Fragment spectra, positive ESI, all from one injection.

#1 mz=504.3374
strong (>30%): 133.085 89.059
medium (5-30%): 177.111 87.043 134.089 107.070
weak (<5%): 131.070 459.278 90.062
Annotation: [M+NH4]+ of C22H46O11; best candidate, uncertain: CCOCCOCCOCCOCCOCCOCCOCCOCCOCCOCCO. Likely class: Organooxygen compounds. RT 220 s.
Chance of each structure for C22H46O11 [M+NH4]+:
  CCOCCOCCOCCOCCOCCOCCOCCOCCOCCOCCO, p=64%
  OCCOCCOCCOCCOCCCCOCCOCCOCCOCCOCCO, p=3%
  something else, p=33%
Annotated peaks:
  m/z 87.043 C4H7O2+
  m/z 89.059 C4H9O2+
  m/z 107.070 C4H11O3+
  m/z 133.085 C6H13O3+
  m/z 177.111 C8H17O4+

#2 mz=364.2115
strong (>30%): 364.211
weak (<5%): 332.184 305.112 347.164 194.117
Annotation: Ion formula C20H30NO5+; adduct and structure open. A better scan would help confirm this. RT 172 s.
Annotated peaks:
  m/z 194.117 C11H16NO2+
  m/z 332.184 C19H26NO4+
  m/z 364.211 C20H30NO5+ (precursor)

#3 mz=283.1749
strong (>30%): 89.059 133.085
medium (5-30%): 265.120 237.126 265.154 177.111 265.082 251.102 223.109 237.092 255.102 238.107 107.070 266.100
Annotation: Low-mass fragments fit 133.085 C6H13O3+, 107.070 C4H11O3+, 89.059 C4H9O2+. Formula candidates: C12H27O7+ (35% of fragment height). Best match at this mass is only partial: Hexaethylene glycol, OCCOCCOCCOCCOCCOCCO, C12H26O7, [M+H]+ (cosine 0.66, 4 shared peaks). RT 178 s.

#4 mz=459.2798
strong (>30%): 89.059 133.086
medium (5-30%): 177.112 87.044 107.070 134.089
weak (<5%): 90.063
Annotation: [M+H]+ of C20H42O11; best candidate, uncertain: decaethylene glycol, OCCOCCOCCOCCOCCOCCOCCOCCOCCOCCO. RT 220 s.
Chance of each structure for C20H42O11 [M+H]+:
  decaethylene glycol, OCCOCCOCCOCCOCCOCCOCCOCCOCCOCCO, p=70%
  something else, p=30%
Annotated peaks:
  m/z 87.044 C4H7O2+
  m/z 89.059 C4H9O2+
  m/z 107.070 C4H11O3+
  m/z 133.086 C6H13O3+
  m/z 177.112 C8H17O4+

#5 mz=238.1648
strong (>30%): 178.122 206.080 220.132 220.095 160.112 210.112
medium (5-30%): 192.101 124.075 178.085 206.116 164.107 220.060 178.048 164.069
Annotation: No confident formula. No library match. RT 185 s.

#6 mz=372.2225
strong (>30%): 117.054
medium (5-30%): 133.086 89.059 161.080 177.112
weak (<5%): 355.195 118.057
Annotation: [M+NH4]+ of C15H30O9, probably COC(=O)COCCOCCOCCOCCOCCOCCO. Likely class: Carboxylic acids and derivatives. RT 221 s.
Chance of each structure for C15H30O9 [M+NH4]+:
  COC(=O)COCCOCCOCCOCCOCCOCCO, p=73%
  O=C(O)CCOCCOCCOCCOCCOCCOCCO, p=5%
  something else, p=22%
Annotated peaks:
  m/z 89.059 C4H9O2+ (piece *CCOCCO)
  m/z 117.054 C5H9O3+
  m/z 133.086 C6H13O3+ (piece *CCOCCOCCO)
  m/z 161.080 C7H13O4+
  m/z 177.112 C8H17O4+ (piece *CCOCCOCCOCCO)

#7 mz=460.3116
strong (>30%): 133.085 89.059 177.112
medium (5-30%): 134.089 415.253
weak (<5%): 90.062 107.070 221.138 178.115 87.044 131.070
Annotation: [M+NH4]+ of C20H42O10; best candidate, uncertain: PEG-10EO, CCOCCOCCOCCOCCOCCOCCOCCOCCOCCO. Likely class: Organooxygen compounds. RT 207 s.
Chance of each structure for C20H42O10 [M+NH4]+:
  PEG-10EO, CCOCCOCCOCCOCCOCCOCCOCCOCCOCCO, p=55%
  something else, p=45%
Annotated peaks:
  m/z 89.059 C4H9O2+
  m/z 107.070 C4H11O3+
  m/z 133.085 C6H13O3+
  m/z 177.112 C8H17O4+
  m/z 221.138 C10H21O5+
  m/z 415.253 C18H39O10+

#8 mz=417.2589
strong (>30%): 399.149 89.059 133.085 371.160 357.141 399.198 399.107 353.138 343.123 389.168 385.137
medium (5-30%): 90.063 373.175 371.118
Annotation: Low-mass fragments fit 133.085 C6H13O3+, 89.059 C4H9O2+. No confident formula. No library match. RT 209 s.

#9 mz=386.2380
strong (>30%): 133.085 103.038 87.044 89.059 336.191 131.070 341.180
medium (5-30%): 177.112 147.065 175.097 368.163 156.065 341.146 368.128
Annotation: Likely formula C16H32O9 ([M+NH4]+, ion C16H36NO9+). RT 181 s.
Annotated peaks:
  m/z 87.044 C4H7O2+
  m/z 89.059 C4H9O2+
  m/z 103.038 C4H7O3+
  m/z 131.070 C6H11O3+
  m/z 133.085 C6H13O3+
  m/z 147.065 C6H11O4+
  m/z 156.065 C7H10NO3+
  m/z 175.097 C8H15O4+
  m/z 177.112 C8H17O4+
  m/z 341.180 C14H29O9+

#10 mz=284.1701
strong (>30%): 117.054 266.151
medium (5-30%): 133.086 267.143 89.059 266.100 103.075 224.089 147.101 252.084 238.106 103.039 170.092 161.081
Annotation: Losses from the precursor: NH3 to 267.143. Low-mass fragments fit 170.092 C7H12N3O2+, 147.101 C7H15O3+, 133.086 C6H13O3+, 103.075 C5H11O2+, 89.059 C4H9O2+. No confident formula. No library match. RT 181 s.

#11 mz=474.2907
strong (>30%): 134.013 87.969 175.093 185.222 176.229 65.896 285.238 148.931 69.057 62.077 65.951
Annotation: Ion formula C20H44NO11+; adduct and structure open. A better scan would help confirm this. RT 211 s.

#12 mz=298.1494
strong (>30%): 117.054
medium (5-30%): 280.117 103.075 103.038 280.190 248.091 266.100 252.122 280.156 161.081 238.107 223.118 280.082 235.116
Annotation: Tentative composition C11H24NO8+. This ion alone may not settle the call. RT 186 s.
Annotated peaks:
  m/z 103.038 C4H7O3+
  m/z 103.075 C5H11O2+
  m/z 117.054 C5H9O3+
  m/z 161.081 C7H13O4+

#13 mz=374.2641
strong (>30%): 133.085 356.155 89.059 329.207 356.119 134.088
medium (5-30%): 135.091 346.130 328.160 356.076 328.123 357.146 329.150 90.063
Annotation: Low-mass fragments fit 133.085 C6H13O3+, 89.059 C4H9O2+. No confident formula. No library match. RT 178 s.

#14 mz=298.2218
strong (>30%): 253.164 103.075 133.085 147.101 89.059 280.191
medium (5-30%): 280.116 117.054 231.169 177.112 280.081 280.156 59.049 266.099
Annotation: Likely formula C13H28O6 ([M+NH4]+, ion C13H32NO6+). A better scan would help confirm this. RT 179 s.
Annotated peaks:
  m/z 59.049 C3H7O+
  m/z 89.059 C4H9O2+
  m/z 103.075 C5H11O2+
  m/z 117.054 C5H9O3+
  m/z 133.085 C6H13O3+
  m/z 147.101 C7H15O3+
  m/z 253.164 C11H25O6+

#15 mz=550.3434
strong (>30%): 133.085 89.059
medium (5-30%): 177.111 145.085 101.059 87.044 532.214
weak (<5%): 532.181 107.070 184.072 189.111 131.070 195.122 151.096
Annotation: [M+NH4]+ of C23H48O13; a weak lead is OCCOCCOCCOCC(COCCOCCO)(COCCOCCO)COCCOCCO or something close to it. RT 218 s.
Annotated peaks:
  m/z 87.044 C4H7O2+
  m/z 89.059 C4H9O2+
  m/z 101.059 C5H9O2+
  m/z 107.070 C4H11O3+
  m/z 133.085 C6H13O3+
  m/z 145.085 C7H13O3+
  m/z 177.111 C8H17O4+
  m/z 189.111 C9H17O4+

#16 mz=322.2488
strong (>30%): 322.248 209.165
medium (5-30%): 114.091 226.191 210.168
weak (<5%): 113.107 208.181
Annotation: Tentative composition C18H32N3O2+. RT 201 s.
Annotated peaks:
  m/z 113.107 C6H13N2+
  m/z 114.091 C6H12NO+
  m/z 209.165 C12H21N2O+
  m/z 226.191 C12H24N3O+
  m/z 322.248 C18H32N3O2+ (precursor)

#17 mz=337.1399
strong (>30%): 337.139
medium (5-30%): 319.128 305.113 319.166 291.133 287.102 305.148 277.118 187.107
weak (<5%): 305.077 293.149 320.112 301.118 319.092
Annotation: Tentative composition C16H21N2O6+. RT 168 s.
Annotated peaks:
  m/z 187.107 C8H15N2O3+
  m/z 277.118 C14H17N2O4+
  m/z 287.102 C15H15N2O4+
  m/z 291.133 C15H19N2O4+
  m/z 293.149 C15H21N2O4+
  m/z 301.118 C16H17N2O4+
  m/z 305.113 C15H17N2O5+
  m/z 319.128 C16H19N2O5+
  m/z 320.112 C16H18NO6+
  m/z 337.139 C16H21N2O6+ (precursor)

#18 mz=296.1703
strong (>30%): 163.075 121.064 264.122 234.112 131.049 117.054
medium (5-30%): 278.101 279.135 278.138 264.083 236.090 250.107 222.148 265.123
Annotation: Low-mass fragments fit 117.054 C5H9O3+. No confident formula. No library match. RT 216 s.

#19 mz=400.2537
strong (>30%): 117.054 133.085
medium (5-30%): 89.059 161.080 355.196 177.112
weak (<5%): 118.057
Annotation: Likely formula C17H34O9 ([M+NH4]+, ion C17H38NO9+). RT 221 s.
Chance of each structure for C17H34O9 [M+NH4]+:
  CCOCCOCCOCCOCCOCCOCCOCC(=O)OC, p=50%
  CCOC(=O)CCOCCOCCOCCOCCOCCOCCO, p=14%
  something else, p=36%
Annotated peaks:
  m/z 89.059 C4H9O2+
  m/z 117.054 C5H9O3+
  m/z 133.085 C6H13O3+
  m/z 161.080 C7H13O4+
  m/z 177.112 C8H17O4+
  m/z 355.196 C15H31O9+

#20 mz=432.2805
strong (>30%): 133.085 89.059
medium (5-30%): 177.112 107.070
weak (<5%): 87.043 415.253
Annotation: [M+NH4]+ of C18H38O10, probably Nonaethylene glycol, OCCOCCOCCOCCOCCOCCOCCOCCOCCO. RT 208 s.
Chance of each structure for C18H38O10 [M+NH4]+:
  Nonaethylene glycol, OCCOCCOCCOCCOCCOCCOCCOCCOCCO, p=88%
  something else, p=12%
Annotated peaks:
  m/z 87.043 C4H7O2+
  m/z 89.059 C4H9O2+ (piece *CCOCCO)
  m/z 107.070 C4H11O3+ (piece *OCCOCCO)
  m/z 133.085 C6H13O3+ (piece *CCOCCOCCO)
  m/z 177.112 C8H17O4+ (piece *CCOCCOCCOCCO)

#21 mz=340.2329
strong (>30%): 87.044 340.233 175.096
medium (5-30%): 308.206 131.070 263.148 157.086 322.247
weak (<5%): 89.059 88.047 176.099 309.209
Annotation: Tentative composition C15H34NO7+. A better scan would help confirm this. RT 216 s.
Annotated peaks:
  m/z 87.044 C4H7O2+
  m/z 89.059 C4H9O2+
  m/z 131.070 C6H11O3+
  m/z 157.086 C8H13O3+
  m/z 175.096 C8H15O4+
  m/z 263.148 C12H23O6+
  m/z 308.206 C14H30NO6+
  m/z 340.233 C15H34NO7+ (precursor)

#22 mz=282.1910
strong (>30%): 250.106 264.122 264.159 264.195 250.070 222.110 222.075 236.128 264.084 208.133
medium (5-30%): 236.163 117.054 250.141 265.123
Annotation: Tentative composition C12H28NO6+. A better scan would help confirm this. RT 213 s.

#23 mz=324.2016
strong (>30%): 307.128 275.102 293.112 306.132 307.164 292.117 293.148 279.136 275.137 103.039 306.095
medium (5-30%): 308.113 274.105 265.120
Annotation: Tentative composition C14H30NO7+. This ion alone may not settle the call. RT 197 s.

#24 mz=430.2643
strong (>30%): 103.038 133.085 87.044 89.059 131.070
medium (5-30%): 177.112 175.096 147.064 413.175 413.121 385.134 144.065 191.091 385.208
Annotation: Likely formula C18H36O10 ([M+NH4]+, ion C18H40NO10+). RT 198 s.
Chance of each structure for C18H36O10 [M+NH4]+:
  CCOC(=O)COCCOCCOCCOCCOCCOCCOCCO, p=35%
  COC(=O)CCOCCOCCOCCOCCOCCOCCOCCO, p=13%
  something else, p=52%
Annotated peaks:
  m/z 87.044 C4H7O2+
  m/z 89.059 C4H9O2+
  m/z 103.038 C4H7O3+
  m/z 131.070 C6H11O3+
  m/z 133.085 C6H13O3+
  m/z 147.064 C6H11O4+
  m/z 175.096 C8H15O4+
  m/z 177.112 C8H17O4+
  m/z 191.091 C8H15O5+

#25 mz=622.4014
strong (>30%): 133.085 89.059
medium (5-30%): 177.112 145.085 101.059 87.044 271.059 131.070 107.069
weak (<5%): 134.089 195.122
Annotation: Likely formula C27H56O14 ([M+NH4]+, ion C27H60NO14+). RT 227 s.
Chance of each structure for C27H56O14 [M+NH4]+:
  COCCOCCOCCOCCOCCOCCOCCOCCOCCOCCOCCOCCOCCO, p=24%
  OCCOCCOCCOCCOCCOCCOCCCOCCOCCOCCOCCOCCOCCO (in silico), p=4%
  CC(COCCOCCOCCOCCOCCOCCO)OCCOCCOCCOCCOCCOCCO (in silico), p=3%
  CC(O)COCCOCCOCCOCCOCCOCCOCCOCCOCCOCCOCCOCCO (in silico), p=3%
  something else, p=66%
Annotated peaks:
  m/z 87.044 C4H7O2+
  m/z 89.059 C4H9O2+
  m/z 101.059 C5H9O2+
  m/z 107.069 C4H11O3+
  m/z 131.070 C6H11O3+
  m/z 133.085 C6H13O3+
  m/z 145.085 C7H13O3+
  m/z 177.112 C8H17O4+

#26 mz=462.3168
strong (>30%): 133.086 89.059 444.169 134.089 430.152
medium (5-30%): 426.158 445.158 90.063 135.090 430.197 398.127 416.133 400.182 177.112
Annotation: Low-mass fragments fit 133.086 C6H13O3+, 89.059 C4H9O2+. No confident formula. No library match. RT 209 s.

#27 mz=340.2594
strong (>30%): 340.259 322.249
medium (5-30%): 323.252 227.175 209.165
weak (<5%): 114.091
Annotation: [M+H]+ of C18H33N3O3, probably O=C1CCCCCNC(=O)CCCCCNC(=O)CCCCCN1. RT 199 s.
Chance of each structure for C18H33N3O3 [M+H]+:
  O=C1CCCCCNC(=O)CCCCCNC(=O)CCCCCN1, p=75%
  something else, p=25%
Annotated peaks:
  m/z 209.165 C12H21N2O+
  m/z 227.175 C12H23N2O2+
  m/z 322.249 C18H32N3O2+
  m/z 340.259 C18H34N3O3+ (precursor)

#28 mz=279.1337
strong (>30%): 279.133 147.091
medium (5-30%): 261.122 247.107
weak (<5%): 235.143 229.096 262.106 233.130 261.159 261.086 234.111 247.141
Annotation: [M+H]+ of C14H18N2O4, probably alpha-ribazole, Cc1cc2ncn(C3OC(CO)C(O)C3O)c2cc1C. Likely class: Nucleoside and nucleotide analogues. RT 168 s.
Chance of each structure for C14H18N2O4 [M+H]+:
  alpha-ribazole, Cc1cc2ncn(C3OC(CO)C(O)C3O)c2cc1C, p=79%
  something else, p=21%
Annotated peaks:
  m/z 147.091 C9H11N2+ (piece *n1cnc2cc(C)c(C)cc21)
  m/z 229.096 C13H13N2O2+
  m/z 235.143 C13H19N2O2+
  m/z 247.107 C13H15N2O3+
  m/z 261.122 C14H17N2O3+
  m/z 262.106 C14H16NO4+
  m/z 279.133 C14H19N2O4+ (precursor)

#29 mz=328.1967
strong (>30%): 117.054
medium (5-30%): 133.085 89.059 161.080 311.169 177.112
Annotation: [M+NH4]+ of C13H26O8, probably COC(=O)COCCOCCOCCOCCOCCO. RT 202 s.
Chance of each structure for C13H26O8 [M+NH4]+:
  COC(=O)COCCOCCOCCOCCOCCO, p=73%
  something else, p=27%
Annotated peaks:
  m/z 89.059 C4H9O2+ (piece *CCOCCO)
  m/z 117.054 C5H9O3+
  m/z 133.085 C6H13O3+ (piece *CCOCCOCCO)
  m/z 161.080 C7H13O4+
  m/z 177.112 C8H17O4+ (piece *CCOCCOCCOCCO)
  m/z 311.169 C13H27O8+

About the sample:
Source given for the study: environmental samples
MS platform: LTQ Orbitrap Elite
Latitude and longitude as deposited: 32.54 N, 117.13 W
Material: seawater or river water
Method: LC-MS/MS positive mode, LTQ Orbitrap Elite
Setting: surf zone
Extract: PPL solid-phase extraction
Site: Border Field
Study: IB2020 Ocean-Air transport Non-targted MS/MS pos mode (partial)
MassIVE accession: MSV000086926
